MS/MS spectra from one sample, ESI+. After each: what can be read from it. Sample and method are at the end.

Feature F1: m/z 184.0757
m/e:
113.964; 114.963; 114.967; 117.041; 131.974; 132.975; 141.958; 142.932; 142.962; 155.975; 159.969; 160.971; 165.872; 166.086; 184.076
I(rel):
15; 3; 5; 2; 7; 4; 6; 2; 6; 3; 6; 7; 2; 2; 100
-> Likely inorganic or metal-containing ion. Eluted at 0.8 min.

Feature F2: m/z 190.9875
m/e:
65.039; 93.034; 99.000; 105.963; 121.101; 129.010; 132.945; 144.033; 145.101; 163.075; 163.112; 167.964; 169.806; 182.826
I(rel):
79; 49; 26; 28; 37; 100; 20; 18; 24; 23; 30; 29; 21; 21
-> Likely inorganic or metal-containing ion. A better scan would help confirm this. Eluted at 0.8 min.

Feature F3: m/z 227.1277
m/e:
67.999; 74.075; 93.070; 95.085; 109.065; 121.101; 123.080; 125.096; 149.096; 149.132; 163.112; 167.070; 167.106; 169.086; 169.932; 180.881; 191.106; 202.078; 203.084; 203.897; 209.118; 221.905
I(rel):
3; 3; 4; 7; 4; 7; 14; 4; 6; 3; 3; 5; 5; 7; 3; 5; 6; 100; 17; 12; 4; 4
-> Likely formula C12H18O4 ([M+H]+, ion C12H19O4+). Much of the strong signal is not assigned to this ion. Eluted at 0.8 min.

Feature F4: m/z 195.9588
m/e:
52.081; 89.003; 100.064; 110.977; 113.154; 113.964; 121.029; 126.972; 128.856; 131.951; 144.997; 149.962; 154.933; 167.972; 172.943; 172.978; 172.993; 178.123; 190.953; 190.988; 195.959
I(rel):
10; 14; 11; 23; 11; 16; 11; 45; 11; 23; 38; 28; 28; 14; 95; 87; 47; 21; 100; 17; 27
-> Likely inorganic or metal-containing ion. Eluted at 0.8 min.

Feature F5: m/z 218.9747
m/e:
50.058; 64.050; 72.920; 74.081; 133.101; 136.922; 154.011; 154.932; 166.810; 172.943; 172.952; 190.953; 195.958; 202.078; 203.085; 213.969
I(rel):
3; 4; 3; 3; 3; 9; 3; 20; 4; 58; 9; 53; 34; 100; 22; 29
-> Likely inorganic or metal-containing ion. Eluted at 0.8 min.

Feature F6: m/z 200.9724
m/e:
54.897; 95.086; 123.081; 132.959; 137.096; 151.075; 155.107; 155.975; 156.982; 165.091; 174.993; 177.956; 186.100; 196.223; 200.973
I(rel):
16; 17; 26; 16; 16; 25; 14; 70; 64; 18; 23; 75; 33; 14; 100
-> Probably not a sample metabolite as such: iron adduct ion, FeC5H7NO4+. Eluted at 0.8 min.

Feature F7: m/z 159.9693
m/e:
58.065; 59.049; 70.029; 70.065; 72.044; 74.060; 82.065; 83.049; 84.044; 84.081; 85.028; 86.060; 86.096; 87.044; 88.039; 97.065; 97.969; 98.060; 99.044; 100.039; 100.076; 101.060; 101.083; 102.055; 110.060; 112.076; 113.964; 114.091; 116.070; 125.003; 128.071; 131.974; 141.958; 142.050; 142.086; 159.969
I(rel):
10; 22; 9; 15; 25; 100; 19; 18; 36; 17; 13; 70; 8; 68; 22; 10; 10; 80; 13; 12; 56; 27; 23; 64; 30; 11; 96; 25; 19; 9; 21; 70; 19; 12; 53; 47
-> Likely inorganic or metal-containing ion. A better scan would help confirm this. Eluted at 0.8 min.

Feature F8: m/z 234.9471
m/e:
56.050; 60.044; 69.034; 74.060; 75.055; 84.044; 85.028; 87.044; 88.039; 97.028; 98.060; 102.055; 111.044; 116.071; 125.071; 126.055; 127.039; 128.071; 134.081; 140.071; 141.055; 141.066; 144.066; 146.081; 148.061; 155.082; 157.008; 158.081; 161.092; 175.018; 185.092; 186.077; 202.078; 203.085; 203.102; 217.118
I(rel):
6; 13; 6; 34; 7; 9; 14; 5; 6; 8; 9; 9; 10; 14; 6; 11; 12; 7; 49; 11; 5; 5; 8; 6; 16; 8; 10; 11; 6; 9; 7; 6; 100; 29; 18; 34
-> Likely inorganic or metal-containing ion. A better scan would help confirm this. Eluted at 0.8 min.

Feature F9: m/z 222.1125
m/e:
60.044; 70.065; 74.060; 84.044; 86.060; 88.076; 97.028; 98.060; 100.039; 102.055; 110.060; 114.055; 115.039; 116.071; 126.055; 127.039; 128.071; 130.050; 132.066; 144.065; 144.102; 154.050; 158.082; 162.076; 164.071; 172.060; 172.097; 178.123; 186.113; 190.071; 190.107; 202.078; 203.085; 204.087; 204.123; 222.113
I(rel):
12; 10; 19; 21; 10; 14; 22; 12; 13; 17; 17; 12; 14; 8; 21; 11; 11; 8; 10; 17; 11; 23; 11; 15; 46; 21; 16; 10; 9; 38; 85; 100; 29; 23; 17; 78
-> Ion formula probably C12H16NO3+. Eluted at 0.9 min.
Peak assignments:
- 222.113 C12H16NO3+ (precursor)
- 178.123 C11H16NO+
- 172.097 C8H14NO3+
- 164.071 C9H10NO2+
- 158.082 C7H12NO3+
- 154.050 C7H8NO3+
- 144.065 C6H10NO3+
- 132.066 C5H10NO3+
- 130.050 C5H8NO3+
- 128.071 C6H10NO2+
- 127.039 C6H7O3+
- 126.055 C6H8NO2+
- 116.071 C5H10NO2+
- 115.039 C5H7O3+
- 114.055 C5H8NO2+
- 110.060 C6H8NO+
- 102.055 C4H8NO2+
- 100.039 C4H6NO2+
- 98.060 C5H8NO+
- 97.028 C5H5O2+
- 88.076 C4H10NO+
- 86.060 C4H8NO+
- 84.044 C4H6NO+
- 74.060 C3H8NO+
- 70.065 C4H8N+
- 60.044 C2H6NO+

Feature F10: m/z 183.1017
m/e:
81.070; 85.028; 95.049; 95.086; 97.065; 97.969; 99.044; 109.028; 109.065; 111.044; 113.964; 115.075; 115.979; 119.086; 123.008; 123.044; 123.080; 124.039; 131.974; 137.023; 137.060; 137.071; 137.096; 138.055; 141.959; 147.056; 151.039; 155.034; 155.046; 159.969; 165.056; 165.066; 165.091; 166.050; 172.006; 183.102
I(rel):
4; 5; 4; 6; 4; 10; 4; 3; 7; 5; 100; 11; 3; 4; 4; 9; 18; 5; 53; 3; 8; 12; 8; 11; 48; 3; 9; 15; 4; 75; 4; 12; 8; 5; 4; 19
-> Likely inorganic or metal-containing ion. A better scan would help confirm this. Eluted at 0.9 min.

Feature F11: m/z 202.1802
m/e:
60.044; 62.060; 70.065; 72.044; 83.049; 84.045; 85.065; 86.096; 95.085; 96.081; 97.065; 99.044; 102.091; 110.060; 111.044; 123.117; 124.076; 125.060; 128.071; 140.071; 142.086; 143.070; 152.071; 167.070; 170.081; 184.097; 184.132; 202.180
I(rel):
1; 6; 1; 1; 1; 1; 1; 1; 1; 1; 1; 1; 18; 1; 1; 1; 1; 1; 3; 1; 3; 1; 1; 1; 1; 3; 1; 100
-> Ion formula probably C11H24NO2+. The call may need more than this one scan. Eluted at 0.9 min.
Ranked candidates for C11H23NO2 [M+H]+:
- 4-Hydroxy-1-(2-hydroxyethyl)-2,2,6,6-tetramethylpiperidine, CC1(C)CC(O)CC(C)(C)N1CCO: 20%
- not listed: 80%
Peak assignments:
- 202.180 C11H24NO2+ (precursor)
- 123.117 C9H15+
- 102.091 C5H12NO+
- 99.044 C5H7O2+
- 97.065 C6H9O+
- 85.065 C5H9O+
- 84.045 C4H6NO+
- 83.049 C5H7O+
- 62.060 C2H8NO+
- 60.044 C2H6NO+

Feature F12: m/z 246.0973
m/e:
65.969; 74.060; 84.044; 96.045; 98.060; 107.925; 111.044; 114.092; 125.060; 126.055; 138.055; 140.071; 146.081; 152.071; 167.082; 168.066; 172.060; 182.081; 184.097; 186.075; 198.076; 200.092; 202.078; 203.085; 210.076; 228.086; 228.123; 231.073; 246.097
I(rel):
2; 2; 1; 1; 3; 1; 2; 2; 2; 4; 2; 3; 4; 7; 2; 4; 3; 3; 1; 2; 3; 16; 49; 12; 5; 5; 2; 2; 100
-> Ion formula probably C10H16NO6+. Eluted at 0.9 min.

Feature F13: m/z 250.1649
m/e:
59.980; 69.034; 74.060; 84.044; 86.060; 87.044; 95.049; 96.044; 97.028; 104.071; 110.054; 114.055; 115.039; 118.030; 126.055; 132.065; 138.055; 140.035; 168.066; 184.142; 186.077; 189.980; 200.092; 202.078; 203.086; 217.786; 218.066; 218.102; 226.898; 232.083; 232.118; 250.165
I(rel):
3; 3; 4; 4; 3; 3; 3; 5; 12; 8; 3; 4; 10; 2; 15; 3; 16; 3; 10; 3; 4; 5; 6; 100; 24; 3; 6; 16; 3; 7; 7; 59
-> Fragments with one fitting formula: 104.071 C4H10NO2+. Eluted at 0.9 min.

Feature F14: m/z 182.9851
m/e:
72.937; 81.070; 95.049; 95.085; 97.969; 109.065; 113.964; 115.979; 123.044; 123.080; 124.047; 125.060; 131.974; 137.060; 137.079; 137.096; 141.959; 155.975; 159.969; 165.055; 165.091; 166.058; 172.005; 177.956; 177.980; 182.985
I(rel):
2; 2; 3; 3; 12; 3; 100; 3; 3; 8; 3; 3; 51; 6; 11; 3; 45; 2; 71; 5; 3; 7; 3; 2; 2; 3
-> Likely inorganic or metal-containing ion. A better scan would help confirm this. Eluted at 0.9 min.

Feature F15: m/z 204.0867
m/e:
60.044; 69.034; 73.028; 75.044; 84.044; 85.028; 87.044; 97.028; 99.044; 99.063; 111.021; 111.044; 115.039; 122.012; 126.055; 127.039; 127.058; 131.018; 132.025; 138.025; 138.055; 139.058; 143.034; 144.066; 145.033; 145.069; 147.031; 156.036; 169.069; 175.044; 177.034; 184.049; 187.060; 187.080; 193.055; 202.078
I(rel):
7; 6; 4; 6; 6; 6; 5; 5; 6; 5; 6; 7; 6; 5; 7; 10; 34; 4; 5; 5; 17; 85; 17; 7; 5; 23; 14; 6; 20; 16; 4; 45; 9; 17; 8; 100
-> Composition C8H14NO5+; not identified further. A better scan would help confirm this. Much of the strong signal is not assigned to this ion. Eluted at 0.9 min.

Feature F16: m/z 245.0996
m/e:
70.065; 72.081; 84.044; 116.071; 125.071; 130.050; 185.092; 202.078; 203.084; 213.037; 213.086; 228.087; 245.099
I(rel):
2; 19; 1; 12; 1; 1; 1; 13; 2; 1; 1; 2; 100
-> Fragments with one fitting formula: 116.071 C5H10NO2+, 84.044 C4H6NO+, 72.081 C4H10N+, 70.065 C4H8N+. Eluted at 0.9 min.

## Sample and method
Listed for the study as a whole: Synechococcus, environmental samples
Acquired on: Orbitrap Exploris 480
Material: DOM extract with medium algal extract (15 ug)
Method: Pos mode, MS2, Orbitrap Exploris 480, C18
Project: DOM Interlab Ring Trial LCMS - Lab 26
MassIVE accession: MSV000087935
